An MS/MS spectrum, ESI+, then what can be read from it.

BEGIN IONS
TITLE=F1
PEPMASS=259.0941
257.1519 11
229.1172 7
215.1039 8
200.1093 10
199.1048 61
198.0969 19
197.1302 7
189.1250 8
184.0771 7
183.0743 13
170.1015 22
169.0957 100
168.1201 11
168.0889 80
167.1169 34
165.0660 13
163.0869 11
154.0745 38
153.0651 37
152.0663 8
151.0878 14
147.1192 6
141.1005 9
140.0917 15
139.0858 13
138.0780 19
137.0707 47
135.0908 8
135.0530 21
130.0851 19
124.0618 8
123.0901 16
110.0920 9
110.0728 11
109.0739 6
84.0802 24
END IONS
By mass alone: 167.1169 C9H15N2O+, 139.0858 C7H11N2O+, 123.0901 C7H11N2+, 84.0802 C5H10N+. Often a marker: 84.0802 (lysine or pipecolate immonium); isomers are possible. Formula: undetermined. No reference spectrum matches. Retention time: 0.2 min.

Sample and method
Sample origin: Homo sapiens
Mass spectrometer: maXis
Preparation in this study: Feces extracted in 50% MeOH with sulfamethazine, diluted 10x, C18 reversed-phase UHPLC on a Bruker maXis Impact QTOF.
Method: C18 RP-UHPLC, Bruker maXis Impact
Material: feces
Extract: 50% methanol
Treatment: no buffer
Clinical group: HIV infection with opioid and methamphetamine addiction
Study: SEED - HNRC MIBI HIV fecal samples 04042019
